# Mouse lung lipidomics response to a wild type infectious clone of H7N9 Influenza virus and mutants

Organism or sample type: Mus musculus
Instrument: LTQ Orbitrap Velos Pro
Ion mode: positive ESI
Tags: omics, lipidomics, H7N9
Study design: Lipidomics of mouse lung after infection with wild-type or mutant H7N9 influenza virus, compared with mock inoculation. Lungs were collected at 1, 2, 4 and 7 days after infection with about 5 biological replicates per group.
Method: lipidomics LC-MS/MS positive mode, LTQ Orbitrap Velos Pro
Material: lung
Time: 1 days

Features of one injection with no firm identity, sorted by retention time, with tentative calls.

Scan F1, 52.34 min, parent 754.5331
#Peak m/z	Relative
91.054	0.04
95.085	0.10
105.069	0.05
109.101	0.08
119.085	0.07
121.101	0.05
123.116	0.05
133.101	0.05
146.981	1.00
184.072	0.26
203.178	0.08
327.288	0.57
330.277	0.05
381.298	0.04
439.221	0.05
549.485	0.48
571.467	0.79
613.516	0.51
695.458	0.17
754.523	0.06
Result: Composition C42H77NO8P+; not identified further.

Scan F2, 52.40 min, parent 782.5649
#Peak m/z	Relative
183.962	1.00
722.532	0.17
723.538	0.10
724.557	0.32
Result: Tentatively the lipid PC 36:4 (C44H80NO8P, [M+H]+). This scan alone may not settle the call.
Peaks: 183.962: C2H3NO7P+

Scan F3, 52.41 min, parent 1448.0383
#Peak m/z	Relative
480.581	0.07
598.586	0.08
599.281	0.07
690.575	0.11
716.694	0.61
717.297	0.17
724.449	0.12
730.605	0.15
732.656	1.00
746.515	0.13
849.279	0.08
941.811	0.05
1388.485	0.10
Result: Best ion formula, uncertain: C82H149N2O14P2+. This ion alone may not settle the call. Some main peaks are unassigned, so the spectrum may be mixed.

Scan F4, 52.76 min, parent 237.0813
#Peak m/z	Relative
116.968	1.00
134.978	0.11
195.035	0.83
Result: Probably not a sample metabolite as such: calcium adduct ion, CaC8H21O3S+.

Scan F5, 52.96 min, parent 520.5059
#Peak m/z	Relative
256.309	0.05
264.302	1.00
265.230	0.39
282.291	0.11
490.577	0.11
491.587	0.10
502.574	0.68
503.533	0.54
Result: Composition C34H66NO2+; not identified further. This scan alone may not settle the call. Some main peaks are unassigned, so the spectrum may be mixed.

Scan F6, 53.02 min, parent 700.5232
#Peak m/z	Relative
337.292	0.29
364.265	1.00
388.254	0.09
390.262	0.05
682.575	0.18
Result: Composition C39H75NO7P+; not identified further. This scan alone may not settle the call.

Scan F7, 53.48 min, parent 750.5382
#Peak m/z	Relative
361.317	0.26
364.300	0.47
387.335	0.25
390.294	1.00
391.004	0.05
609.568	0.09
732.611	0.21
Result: Best ion formula, uncertain: C43H77NO7P+.

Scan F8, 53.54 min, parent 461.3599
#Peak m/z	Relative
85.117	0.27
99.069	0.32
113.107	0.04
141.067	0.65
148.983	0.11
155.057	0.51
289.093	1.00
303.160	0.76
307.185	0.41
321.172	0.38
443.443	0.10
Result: Best ion formula, uncertain: C29H49O4+. This scan alone may not settle the call. Some main peaks are unassigned, so the spectrum may be mixed.

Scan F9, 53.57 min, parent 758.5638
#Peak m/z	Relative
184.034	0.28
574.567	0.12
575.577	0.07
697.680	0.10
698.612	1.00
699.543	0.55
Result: Best ion formula, uncertain: C42H81NO8P+. This ion alone may not settle the call. Some main peaks are unassigned, so the spectrum may be mixed.

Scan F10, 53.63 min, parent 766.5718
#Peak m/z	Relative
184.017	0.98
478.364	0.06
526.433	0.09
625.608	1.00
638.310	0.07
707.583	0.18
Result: Best ion formula, uncertain: C44H81NO7P+.

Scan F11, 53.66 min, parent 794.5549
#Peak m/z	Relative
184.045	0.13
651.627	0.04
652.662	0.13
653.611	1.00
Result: Best ion formula, uncertain: C45H79NO8P+. What was isolated is the M+2 isotope of that ion.

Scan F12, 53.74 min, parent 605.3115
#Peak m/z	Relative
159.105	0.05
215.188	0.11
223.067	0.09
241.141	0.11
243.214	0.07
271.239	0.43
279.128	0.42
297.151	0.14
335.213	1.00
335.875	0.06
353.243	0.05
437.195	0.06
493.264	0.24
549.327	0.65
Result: [M+H]+ of C33H50O6P2, probably Bis (2,4-di-tert-butylphenyl) pentaerythritol diphosphite, CC(C)(C)c1ccc(OP2OCC3(CO2)COP(Oc2ccc(C(C)(C)C)cc2C(C)(C)C)OC3)c(C(C)(C)C)c1. Class: Benzene and substituted derivatives. This scan alone may not settle the call.
Chance of each structure for C33H50O6P2 [M+H]+: Bis (2,4-di-tert-butylphenyl) pentaerythritol diphosphite, CC(C)(C)c1ccc(OP2OCC3(CO2)COP(Oc2ccc(C(C)(C)C)cc2C(C)(C)C)OC3)c(C(C)(C)C)c1: 73% | other: 27%

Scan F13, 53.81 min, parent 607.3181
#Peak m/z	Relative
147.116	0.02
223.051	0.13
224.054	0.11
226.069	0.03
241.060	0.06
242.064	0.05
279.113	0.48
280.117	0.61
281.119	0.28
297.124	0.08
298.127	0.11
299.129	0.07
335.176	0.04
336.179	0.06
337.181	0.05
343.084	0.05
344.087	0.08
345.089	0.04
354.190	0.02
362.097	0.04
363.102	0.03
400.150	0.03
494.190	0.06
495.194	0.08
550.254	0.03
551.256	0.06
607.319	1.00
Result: Best ion formula, uncertain: C33H51O6P2+. What was isolated is the M+2 isotope of that ion.

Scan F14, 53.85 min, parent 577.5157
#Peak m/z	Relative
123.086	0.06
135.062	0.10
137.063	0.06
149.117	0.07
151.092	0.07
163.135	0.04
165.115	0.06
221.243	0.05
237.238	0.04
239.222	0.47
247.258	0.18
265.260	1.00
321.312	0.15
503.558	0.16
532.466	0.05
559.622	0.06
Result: Composition C37H69O4+; not identified further. This scan alone may not settle the call. Some main peaks are unassigned, so the spectrum may be mixed.

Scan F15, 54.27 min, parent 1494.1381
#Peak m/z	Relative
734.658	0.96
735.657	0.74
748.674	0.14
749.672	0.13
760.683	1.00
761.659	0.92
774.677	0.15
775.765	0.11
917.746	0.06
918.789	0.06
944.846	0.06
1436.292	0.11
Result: Best ion formula, uncertain: C80H164N2NaO16P2+. This ion alone may not settle the call. Some main peaks are unassigned, so the spectrum may be mixed.

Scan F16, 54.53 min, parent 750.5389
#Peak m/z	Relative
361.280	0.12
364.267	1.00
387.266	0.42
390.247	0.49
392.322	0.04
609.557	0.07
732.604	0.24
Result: Best ion formula, uncertain: C43H77NO7P+.

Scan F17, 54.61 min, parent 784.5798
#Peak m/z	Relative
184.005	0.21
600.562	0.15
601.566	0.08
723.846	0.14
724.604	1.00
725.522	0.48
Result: Best ion formula, uncertain: C44H83NO8P+. This scan alone may not settle the call.

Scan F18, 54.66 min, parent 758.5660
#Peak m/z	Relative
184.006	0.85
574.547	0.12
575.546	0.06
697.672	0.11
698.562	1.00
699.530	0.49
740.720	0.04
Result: Best ion formula, uncertain: C42H81NO8P+. Class: Glycerophospholipids. This scan alone may not settle the call.
Peaks: 699.530: C40H76O7P+ (C2H5NO lost)

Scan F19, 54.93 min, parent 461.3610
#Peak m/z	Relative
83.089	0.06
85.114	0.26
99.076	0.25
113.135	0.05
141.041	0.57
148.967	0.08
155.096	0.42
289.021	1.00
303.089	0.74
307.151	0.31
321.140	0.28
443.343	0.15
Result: Composition C29H49O4+; not identified further. This scan alone may not settle the call. Some main peaks are unassigned, so the spectrum may be mixed.
